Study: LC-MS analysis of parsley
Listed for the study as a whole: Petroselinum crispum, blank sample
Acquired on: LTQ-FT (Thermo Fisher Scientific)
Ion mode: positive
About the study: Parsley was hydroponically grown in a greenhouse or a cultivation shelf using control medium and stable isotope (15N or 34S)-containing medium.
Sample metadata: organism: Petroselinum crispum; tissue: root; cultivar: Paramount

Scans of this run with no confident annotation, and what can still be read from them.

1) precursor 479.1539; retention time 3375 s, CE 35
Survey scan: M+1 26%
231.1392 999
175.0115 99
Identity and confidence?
Tentative composition C23H27O11+. This scan alone may not settle the call.

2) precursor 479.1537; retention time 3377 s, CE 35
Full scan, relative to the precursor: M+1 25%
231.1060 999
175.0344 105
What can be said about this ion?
Tentative composition C23H27O11+. This scan alone may not settle the call. Much of the strong signal is not assigned to this ion.

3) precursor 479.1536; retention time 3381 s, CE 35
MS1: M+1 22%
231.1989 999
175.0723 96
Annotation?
Tentative composition C23H27O11+. This scan alone may not settle the call. Much of the strong signal is not assigned to this ion.

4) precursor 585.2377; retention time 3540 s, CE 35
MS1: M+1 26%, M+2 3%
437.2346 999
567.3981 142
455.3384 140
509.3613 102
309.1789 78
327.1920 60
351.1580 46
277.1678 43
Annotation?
Ranked ion formulas (unconfirmed): C29H37N4O7S+ 0.08. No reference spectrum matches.

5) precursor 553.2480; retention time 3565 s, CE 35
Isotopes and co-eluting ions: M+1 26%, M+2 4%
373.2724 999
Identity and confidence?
Ranked ion formulas (unconfirmed): C28H43O7P2+ 0.44. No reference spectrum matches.

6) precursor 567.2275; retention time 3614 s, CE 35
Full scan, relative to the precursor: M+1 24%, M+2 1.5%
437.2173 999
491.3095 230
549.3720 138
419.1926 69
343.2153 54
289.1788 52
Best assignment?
Ranked ion formulas (unconfirmed): C24H39O15+ 0.81. Top candidate: [M+H]+ of C24H38O15. If C24H39O15+: assigned ions: 437.2173 C23H33O8+, 419.1926 C19H31O10+, 289.1788 C18H25O3+. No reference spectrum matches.

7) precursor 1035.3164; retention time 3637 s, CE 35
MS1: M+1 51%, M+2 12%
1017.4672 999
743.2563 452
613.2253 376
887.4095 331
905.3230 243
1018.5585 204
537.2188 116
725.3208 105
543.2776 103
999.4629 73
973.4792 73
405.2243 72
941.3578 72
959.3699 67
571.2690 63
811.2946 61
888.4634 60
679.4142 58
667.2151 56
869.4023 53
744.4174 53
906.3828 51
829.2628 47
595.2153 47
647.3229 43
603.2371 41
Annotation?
Tentative composition C42H60NaO28+. Much of the strong signal is not assigned to this ion.

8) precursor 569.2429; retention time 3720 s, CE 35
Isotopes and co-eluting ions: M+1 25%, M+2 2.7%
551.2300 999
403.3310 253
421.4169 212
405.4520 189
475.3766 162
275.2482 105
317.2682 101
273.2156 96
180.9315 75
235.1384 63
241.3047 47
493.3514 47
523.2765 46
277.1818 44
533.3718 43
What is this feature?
Ranked ion formulas (unconfirmed): C29H37N4O6S+ 0.09. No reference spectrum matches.

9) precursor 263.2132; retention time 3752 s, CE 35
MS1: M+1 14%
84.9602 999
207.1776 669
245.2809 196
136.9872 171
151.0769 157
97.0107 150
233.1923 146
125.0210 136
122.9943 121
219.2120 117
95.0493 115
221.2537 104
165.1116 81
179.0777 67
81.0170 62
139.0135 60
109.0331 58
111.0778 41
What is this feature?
By mass alone: 95.0493 C6H7O+. No formula scored well. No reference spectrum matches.

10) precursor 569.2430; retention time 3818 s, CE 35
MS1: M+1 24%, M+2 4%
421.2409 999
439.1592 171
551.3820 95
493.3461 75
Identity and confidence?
Ranked ion formulas (unconfirmed): C29H37N4O6S+ 0.09. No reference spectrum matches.

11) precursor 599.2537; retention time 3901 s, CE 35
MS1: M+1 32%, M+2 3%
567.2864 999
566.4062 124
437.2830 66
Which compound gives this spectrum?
No formula scored well. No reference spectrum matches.

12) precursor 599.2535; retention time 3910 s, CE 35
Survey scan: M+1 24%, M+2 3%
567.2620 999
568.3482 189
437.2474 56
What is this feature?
Ranked ion formulas (unconfirmed): C38H35N2O5+ 0.10. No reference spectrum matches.

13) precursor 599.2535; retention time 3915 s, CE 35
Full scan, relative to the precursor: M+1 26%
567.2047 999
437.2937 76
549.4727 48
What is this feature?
Ranked ion formulas (unconfirmed): C36H37F2N2O2S+ 0.38. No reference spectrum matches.

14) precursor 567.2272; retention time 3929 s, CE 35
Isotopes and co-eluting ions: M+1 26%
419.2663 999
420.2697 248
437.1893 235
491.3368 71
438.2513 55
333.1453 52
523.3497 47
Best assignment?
No formula scored well. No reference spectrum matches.

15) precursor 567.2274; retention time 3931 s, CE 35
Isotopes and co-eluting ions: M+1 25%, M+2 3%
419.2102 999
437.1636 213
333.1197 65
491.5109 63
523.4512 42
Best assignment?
Ranked ion formulas (unconfirmed): C29H35N4O6S+ 0.09. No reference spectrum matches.

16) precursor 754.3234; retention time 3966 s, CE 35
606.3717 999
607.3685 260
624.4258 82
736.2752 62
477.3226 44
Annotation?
No formula scored well. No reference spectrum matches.

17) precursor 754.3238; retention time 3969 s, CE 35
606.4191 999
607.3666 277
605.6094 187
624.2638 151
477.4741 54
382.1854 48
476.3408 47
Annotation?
No formula scored well. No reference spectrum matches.

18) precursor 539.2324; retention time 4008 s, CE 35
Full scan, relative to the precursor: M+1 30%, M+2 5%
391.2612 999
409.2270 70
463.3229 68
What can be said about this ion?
Ranked ion formulas (unconfirmed): C28H35N4O5S+ 0.11. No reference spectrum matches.

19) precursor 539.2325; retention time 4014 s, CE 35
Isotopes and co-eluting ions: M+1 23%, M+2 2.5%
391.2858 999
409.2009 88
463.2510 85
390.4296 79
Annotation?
Ranked ion formulas (unconfirmed): C28H35N4O5S+ 0.10. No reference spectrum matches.
